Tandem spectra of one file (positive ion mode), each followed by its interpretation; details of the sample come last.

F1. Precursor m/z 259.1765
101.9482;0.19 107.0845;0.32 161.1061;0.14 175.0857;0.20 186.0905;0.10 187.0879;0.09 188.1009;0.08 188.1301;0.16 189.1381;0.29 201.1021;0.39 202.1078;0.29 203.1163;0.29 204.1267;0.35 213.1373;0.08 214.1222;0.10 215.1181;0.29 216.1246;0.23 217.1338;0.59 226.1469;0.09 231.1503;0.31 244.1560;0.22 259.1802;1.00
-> Candidate ion formulas, none certain: C16H23N2O+ (score 0.84, explains 92%). The first would be C16H22N2O as [M+H]+. If C16H23N2O+: fragments: 231.1503 C14H19N2O+, 217.1338 C13H17N2O+, 215.1181 C13H15N2O+, 214.1222 C14H16NO+, 213.1373 C14H17N2+, 203.1163 C12H15N2O+, 201.1021 C12H13N2O+, 189.1381 C12H17N2+, 186.0905 C12H12NO+, 175.0857 C10H11N2O+, 161.1061 C10H13N2+, 107.0845 C8H11+. Precursor loses C4H8 to 203.1163. RT 9.1 min.

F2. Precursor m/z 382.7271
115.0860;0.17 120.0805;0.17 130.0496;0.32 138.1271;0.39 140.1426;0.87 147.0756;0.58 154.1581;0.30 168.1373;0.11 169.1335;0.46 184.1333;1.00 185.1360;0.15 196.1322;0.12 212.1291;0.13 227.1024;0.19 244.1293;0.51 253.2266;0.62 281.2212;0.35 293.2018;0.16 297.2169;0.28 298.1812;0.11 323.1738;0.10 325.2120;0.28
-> By mass alone: 154.1581 C10H20N+, 140.1426 C9H18N+, 115.0860 C5H11N2O+. RT 7.7 min.

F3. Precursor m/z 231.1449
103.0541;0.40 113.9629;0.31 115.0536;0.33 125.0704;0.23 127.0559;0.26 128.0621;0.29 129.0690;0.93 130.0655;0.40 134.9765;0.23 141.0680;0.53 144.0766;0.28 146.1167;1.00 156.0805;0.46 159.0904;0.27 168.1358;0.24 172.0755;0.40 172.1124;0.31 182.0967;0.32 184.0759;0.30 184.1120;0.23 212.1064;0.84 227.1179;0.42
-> Unknown. RT 7.8 min.

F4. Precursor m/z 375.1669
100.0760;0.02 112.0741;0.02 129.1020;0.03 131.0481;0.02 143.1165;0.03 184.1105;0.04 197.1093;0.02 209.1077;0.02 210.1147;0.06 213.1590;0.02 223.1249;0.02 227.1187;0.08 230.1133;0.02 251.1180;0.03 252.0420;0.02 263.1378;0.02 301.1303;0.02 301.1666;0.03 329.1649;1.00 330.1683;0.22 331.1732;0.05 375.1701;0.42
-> Candidate ion formulas, none certain: C16H28N2O6P+ (score 0.09, explains 97%). Precursor loses CH2O2 to 329.1649. RT 8.4 min.

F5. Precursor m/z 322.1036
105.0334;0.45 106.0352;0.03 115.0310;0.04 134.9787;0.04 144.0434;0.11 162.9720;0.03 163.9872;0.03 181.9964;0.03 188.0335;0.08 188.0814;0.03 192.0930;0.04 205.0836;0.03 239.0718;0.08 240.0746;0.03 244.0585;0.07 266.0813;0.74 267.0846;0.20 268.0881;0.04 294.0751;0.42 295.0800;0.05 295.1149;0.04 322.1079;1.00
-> Precursor loses C2H4 to 294.0751. RT 9.6 min.

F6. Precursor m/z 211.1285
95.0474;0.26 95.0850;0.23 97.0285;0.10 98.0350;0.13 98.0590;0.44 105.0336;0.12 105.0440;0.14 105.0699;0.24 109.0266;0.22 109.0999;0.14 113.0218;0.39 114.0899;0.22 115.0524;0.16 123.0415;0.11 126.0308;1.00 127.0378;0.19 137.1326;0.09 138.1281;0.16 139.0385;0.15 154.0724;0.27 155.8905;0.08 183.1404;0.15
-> By mass alone: 138.1281 C9H16N+, 137.1326 C10H17+. RT 8.6 min.

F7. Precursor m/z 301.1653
245.1060;0.04 256.1010;0.03 257.1074;1.00 [C18H13N2+ loss of C3H8] 258.1121;0.18 259.1213;0.14 [C18H15N2+ loss of C3H6] 260.1263;0.02 301.1697;0.60 [C21H21N2+ precursor]
-> Ion C21H21N2+, likely [M+H]+ of C21H20N2; structure open. RT 10.4 min.

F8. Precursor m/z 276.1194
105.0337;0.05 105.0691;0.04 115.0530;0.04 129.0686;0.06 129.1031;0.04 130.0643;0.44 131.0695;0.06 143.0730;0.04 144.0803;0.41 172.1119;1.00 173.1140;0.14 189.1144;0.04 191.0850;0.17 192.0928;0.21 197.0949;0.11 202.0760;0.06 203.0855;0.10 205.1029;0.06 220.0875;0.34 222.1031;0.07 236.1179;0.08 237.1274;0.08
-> Candidate ion formulas, none certain: C15H18NO4+ (score 0.19, explains 65%). Precursor loses C5H8O4 to 144.0803, C6H10O4 to 130.0643. RT 7.9 min.

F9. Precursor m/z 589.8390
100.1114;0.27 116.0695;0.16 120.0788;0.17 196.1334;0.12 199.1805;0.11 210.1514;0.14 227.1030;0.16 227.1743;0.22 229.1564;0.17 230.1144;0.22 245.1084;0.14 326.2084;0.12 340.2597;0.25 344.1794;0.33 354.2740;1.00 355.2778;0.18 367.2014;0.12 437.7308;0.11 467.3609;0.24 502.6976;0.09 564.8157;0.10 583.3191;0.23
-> By mass alone: 116.0695 C5H10NO2+, 100.1114 C6H14N+. RT 7.9 min.

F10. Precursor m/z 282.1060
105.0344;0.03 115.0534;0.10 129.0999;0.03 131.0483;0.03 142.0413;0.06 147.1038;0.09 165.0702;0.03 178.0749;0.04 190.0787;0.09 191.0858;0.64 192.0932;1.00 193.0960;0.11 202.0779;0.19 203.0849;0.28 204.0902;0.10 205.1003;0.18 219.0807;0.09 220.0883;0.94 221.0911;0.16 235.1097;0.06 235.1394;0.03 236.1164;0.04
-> Probably not a sample metabolite as such: calcium adduct ion, CaC12H22N2OS+. RT 8.2 min.

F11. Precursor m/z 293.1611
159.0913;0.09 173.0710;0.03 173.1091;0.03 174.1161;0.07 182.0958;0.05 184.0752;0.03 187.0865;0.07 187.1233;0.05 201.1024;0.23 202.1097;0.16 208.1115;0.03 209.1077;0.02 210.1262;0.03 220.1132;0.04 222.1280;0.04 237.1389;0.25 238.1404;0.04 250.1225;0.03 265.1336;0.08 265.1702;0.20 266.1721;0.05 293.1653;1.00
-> Candidate ion formulas, none certain: C19H21N2O+ (score 0.39, explains 89%). RT 9.1 min.

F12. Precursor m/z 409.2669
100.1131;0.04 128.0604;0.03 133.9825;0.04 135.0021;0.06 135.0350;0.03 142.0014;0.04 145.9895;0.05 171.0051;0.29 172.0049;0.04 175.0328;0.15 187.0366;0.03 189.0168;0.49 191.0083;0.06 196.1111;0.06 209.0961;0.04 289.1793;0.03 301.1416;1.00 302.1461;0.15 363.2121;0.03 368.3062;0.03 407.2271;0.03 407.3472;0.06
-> Candidate ion formulas, none certain: C22H37N2O5+ (score 0.11, explains 55%). RT 14.5 min.

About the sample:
Source: Photorhabdus or Xenorhabdus
Instrument: impact
Study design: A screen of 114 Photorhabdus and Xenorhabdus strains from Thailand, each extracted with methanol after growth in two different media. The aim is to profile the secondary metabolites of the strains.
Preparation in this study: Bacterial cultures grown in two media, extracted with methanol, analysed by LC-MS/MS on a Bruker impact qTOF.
Extract: methanol
Material: bacterial culture extract
Method: Bruker impact qTOF LC-MS/MS
Dataset: PhotoXeno Thai screen
